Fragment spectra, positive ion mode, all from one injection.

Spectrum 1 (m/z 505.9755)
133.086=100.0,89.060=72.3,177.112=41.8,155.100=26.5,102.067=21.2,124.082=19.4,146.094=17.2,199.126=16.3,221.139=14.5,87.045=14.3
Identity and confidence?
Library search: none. Formula: undetermined. Low-mass fragments fit 133.086 C6H13O3+, 89.060 C4H9O2+. Possible markers: 133.086 (polyethylene glycol unit), 89.060 (polyethylene glycol unit). Retention time: 227 s.

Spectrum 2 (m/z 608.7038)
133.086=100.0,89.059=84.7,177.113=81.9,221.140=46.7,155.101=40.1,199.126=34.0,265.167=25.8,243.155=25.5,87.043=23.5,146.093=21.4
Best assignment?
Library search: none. Formula: undetermined. Low-mass fragments fit 133.086 C6H13O3+. Possible markers: 133.086 (polyethylene glycol unit). Retention time: 236 s.

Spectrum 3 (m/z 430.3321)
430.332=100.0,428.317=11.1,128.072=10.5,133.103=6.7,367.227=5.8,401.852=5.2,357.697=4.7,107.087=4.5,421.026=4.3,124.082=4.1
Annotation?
Tentative composition C27H44NO3+. Retention time: 228 s.

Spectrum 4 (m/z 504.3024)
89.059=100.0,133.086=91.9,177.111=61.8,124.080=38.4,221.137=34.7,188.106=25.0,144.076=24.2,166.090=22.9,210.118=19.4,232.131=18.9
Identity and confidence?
Tentative composition C21H46NO12+. This scan alone may not settle the call. Retention time: 227 s.

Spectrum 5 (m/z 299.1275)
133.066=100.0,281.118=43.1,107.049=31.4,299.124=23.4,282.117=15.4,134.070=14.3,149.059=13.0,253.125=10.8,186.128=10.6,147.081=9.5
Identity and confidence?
[M+H]+ of C18H18O4; a weak lead is Enterolactone, O=C1OCC(Cc2cccc(O)c2)C1Cc1cccc(O)c1 or something close to it. Retention time: 239 s.
Chance of each structure for C18H18O4 [M+H]+: Enterolactone, O=C1OCC(Cc2cccc(O)c2)C1Cc1cccc(O)c1 (26%); 3,4-bis[(4-hydroxyphenyl)methyl]oxolan-2-one, O=C1OCC(Cc2ccc(O)cc2)C1Cc1ccc(O)cc1 (5%); not listed (69%)
Assigned peaks: m/z 107.049 C7H7O+ (C11H12O3 lost); m/z 133.066 C9H9O+ (C9H10O3 lost); m/z 147.081 C10H11O+ (C8H8O3 lost); m/z 149.059 C9H9O2+ (C9H10O2 lost); m/z 281.118 C18H17O3+ (H2O lost)

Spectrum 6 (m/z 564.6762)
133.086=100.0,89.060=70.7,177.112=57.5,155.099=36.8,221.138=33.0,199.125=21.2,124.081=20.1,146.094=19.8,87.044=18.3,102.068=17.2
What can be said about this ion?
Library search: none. Formula: undetermined. Low-mass fragments fit 133.086 C6H13O3+, 87.044 C4H7O2+. Possible markers: 133.086 (polyethylene glycol unit). Retention time: 232 s.

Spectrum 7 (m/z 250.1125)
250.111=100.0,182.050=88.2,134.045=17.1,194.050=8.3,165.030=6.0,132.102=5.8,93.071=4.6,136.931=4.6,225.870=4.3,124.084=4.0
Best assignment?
Tentative composition C11H16N5S+. May be an in-source fragment. Retention time: 241 s.
Assigned peaks: m/z 182.050 C6H8N5S+ (C5H8 lost); m/z 194.050 C7H8N5S+ (C4H8 lost); m/z 250.111 precursor

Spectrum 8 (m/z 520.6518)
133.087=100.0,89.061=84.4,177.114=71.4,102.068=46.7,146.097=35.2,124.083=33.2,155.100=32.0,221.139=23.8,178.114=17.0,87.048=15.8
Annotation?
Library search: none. Formula: undetermined. Low-mass fragments fit 146.097 C10H12N+. Retention time: 230 s.

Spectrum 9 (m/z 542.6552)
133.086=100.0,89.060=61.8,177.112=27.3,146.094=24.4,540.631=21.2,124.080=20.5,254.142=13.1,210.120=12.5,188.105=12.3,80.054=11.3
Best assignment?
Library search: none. Formula: undetermined. Low-mass fragments fit 133.086 C6H13O3+, 89.060 C4H9O2+. Possible markers: 133.086 (polyethylene glycol unit), 89.060 (polyethylene glycol unit). Retention time: 231 s.

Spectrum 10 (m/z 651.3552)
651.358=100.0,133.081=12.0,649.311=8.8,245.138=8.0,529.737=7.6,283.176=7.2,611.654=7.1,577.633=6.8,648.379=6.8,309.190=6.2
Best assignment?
Tentative composition C29H56NaO14+. Another ion of the same compound would help confirm this. Retention time: 236 s.

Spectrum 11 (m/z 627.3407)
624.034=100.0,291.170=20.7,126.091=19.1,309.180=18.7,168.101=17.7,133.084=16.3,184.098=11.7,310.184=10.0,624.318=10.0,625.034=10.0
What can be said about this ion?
Tentative composition C33H47N4O8+. This scan alone may not settle the call. Retention time: 240 s.

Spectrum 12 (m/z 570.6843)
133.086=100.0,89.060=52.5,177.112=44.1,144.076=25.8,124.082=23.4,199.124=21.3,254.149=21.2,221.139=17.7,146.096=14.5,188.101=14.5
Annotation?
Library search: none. Formula: undetermined. Low-mass fragments fit 146.096 C10H12N+, 133.086 C6H13O3+, 89.060 C4H9O2+. Possible markers: 133.086 (polyethylene glycol unit), 89.060 (polyethylene glycol unit). Retention time: 233 s.

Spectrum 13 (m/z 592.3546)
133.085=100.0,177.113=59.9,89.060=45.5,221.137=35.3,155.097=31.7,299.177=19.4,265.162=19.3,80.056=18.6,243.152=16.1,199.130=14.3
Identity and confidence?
Tentative composition C25H54NO14+. The call may need more than this one scan. Retention time: 235 s.
Chance of each structure for C25H50O14 [M+NH4]+: O=C(O)CCOCCOCCOCCOCCOCCOCCOCCOCCOCCOCCOCCO (8%); O=COCCOCCOCCOCCOCCOCCOCCOCCOCCOCCOCCOCCO (in silico) (7%); COC(=O)COCCOCCOCCOCCOCCOCCOCCOCCOCCOCCOCCO (6%); not listed (79%)
Assigned peaks: m/z 89.060 C4H9O2+; m/z 133.085 C6H13O3+; m/z 177.113 C8H17O4+

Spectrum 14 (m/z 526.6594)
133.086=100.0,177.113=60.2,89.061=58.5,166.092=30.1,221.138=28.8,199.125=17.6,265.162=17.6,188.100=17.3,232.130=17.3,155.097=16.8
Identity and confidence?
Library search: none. Formula: undetermined. Low-mass fragments fit 133.086 C6H13O3+. Possible markers: 133.086 (polyethylene glycol unit). Retention time: 229 s.

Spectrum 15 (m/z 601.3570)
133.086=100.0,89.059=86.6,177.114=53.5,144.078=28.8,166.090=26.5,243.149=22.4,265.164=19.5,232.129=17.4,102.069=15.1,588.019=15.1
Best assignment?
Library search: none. Formula: undetermined. Low-mass fragments fit 133.086 C6H13O3+, 89.059 C4H9O2+. Possible markers: 133.086 (polyethylene glycol unit), 89.059 (polyethylene glycol unit). Retention time: 235 s.

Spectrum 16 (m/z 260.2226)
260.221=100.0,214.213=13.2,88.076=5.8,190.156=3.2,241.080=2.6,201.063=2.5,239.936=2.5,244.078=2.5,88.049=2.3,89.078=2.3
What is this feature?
The ion is C14H30NO3+. This scan alone may not settle the call. Retention time: 244 s.

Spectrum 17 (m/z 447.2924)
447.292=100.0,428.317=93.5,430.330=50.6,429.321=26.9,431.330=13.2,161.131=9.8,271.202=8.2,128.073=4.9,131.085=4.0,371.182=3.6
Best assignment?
Tentative composition C21H44NaO8+. Another ion of the same compound would help confirm this. Some main peaks are unassigned, so the spectrum may be mixed. Retention time: 241 s.

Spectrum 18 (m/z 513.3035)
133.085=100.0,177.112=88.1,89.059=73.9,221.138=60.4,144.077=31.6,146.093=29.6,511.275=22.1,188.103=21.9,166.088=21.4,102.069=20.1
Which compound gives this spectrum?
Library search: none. Formula: undetermined. Low-mass fragments fit 146.093 C5H12N3O2+. Retention time: 228 s.

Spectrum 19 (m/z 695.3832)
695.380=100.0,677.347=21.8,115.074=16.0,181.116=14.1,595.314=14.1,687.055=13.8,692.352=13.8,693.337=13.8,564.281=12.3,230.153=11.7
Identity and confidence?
The ion is C31H60NaO15+. Another ion of the same compound would help confirm this. Retention time: 238 s.

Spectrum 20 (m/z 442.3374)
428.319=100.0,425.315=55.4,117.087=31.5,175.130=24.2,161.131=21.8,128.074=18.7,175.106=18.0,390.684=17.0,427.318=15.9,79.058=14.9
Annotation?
Tentative composition C21H48NO8+. This scan alone may not settle the call. Some main peaks are unassigned, so the spectrum may be mixed. Retention time: 243 s.

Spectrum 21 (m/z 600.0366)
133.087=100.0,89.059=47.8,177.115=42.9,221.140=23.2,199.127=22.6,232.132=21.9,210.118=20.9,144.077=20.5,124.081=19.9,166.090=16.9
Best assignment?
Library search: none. Formula: undetermined. Low-mass fragments fit 144.077 C5H10N3O2+. Retention time: 235 s.

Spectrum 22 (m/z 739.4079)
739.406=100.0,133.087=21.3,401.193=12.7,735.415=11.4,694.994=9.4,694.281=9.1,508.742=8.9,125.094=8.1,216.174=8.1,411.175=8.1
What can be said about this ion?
The ion is C33H64NaO16+. Another ion of the same compound would help confirm this. Retention time: 240 s.

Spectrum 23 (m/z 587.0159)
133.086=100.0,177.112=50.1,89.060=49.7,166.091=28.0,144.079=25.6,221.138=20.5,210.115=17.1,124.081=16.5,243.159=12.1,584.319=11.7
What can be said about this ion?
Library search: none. Formula: undetermined. Low-mass fragments fit 133.086 C6H13O3+, 89.060 C4H9O2+. Possible markers: 133.086 (polyethylene glycol unit), 89.060 (polyethylene glycol unit). Retention time: 234 s.

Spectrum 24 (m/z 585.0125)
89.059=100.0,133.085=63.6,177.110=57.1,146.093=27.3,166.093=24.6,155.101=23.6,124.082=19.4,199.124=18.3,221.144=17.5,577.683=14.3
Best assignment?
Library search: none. Formula: undetermined. Low-mass fragments fit 146.093 C5H12N3O2+. Retention time: 234 s.

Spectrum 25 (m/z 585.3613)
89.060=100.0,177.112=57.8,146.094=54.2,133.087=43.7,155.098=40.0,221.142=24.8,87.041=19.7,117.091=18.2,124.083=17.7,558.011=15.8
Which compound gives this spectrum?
Tentative composition C27H49N6O8+. Another ion of the same compound would help confirm this. Retention time: 235 s.
Assigned peaks: m/z 117.091 C6H13O2+

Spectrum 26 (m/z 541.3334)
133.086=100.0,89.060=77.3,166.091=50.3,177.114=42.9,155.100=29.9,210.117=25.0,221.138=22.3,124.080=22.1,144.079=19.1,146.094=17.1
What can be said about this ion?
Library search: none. Formula: undetermined. Low-mass fragments fit 133.086 C6H13O3+, 89.060 C4H9O2+. Possible markers: 133.086 (polyethylene glycol unit), 89.060 (polyethylene glycol unit). Retention time: 230 s.

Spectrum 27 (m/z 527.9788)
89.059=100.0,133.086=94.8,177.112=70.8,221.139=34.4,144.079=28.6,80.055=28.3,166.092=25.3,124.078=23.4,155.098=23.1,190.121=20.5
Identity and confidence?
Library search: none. Formula: undetermined. Low-mass fragments fit 133.086 C6H13O3+, 89.059 C4H9O2+. Possible markers: 133.086 (polyethylene glycol unit), 89.059 (polyethylene glycol unit). Retention time: 229 s.

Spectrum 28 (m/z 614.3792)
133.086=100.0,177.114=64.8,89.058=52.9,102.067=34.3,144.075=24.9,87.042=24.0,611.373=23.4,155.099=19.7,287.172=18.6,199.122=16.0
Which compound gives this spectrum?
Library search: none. Formula: undetermined. Low-mass fragments fit 133.086 C6H13O3+. Possible markers: 133.086 (polyethylene glycol unit). Retention time: 236 s.

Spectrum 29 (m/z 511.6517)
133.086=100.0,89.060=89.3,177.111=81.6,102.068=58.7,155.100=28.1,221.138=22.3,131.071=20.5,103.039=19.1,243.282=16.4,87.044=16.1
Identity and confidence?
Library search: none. Formula: undetermined. Low-mass fragments fit 133.086 C6H13O3+, 103.039 C4H7O3+, 89.060 C4H9O2+, 87.044 C4H7O2+. Possible markers: 133.086 (polyethylene glycol unit), 89.060 (polyethylene glycol unit). Retention time: 228 s.

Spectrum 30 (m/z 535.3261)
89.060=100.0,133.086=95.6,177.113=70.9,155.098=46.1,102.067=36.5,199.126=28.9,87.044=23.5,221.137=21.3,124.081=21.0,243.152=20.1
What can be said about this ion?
Tentative composition C30H47O8+. This scan alone may not settle the call. Retention time: 230 s.

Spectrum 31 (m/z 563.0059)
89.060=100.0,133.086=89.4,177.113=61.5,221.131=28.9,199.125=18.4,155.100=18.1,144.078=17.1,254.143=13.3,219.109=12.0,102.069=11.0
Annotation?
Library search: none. Formula: undetermined. Low-mass fragments fit 133.086 C6H13O3+, 89.060 C4H9O2+. Possible markers: 133.086 (polyethylene glycol unit), 89.060 (polyethylene glycol unit). Retention time: 232 s.

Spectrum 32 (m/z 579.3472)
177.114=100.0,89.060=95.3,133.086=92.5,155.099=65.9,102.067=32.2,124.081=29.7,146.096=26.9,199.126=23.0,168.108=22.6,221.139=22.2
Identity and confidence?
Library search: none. Formula: undetermined. Low-mass fragments fit 133.086 C6H13O3+, 89.060 C4H9O2+. Possible markers: 133.086 (polyethylene glycol unit), 89.060 (polyethylene glycol unit). Retention time: 234 s.

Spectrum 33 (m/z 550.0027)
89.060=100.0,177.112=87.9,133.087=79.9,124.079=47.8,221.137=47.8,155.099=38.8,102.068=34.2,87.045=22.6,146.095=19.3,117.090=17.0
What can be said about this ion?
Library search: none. Formula: undetermined. Low-mass fragments fit 89.060 C4H9O2+. Possible markers: 89.060 (polyethylene glycol unit). Retention time: 233 s.

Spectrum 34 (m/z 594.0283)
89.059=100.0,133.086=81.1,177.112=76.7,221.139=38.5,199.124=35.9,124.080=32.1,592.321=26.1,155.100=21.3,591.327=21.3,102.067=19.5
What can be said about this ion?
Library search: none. Formula: undetermined. Low-mass fragments fit 133.086 C6H13O3+, 89.059 C4H9O2+. Possible markers: 133.086 (polyethylene glycol unit), 89.059 (polyethylene glycol unit). Retention time: 235 s.

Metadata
Source: Homo sapiens
Instrument: maXis impact HD
Study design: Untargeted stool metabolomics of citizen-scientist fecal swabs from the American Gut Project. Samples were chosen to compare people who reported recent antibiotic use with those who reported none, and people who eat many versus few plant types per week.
Material: stool (fecal swab)
Extract: 90% ethanol-water
Method: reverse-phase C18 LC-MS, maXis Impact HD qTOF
Project: American Gut Phase 1 - Metabolomics
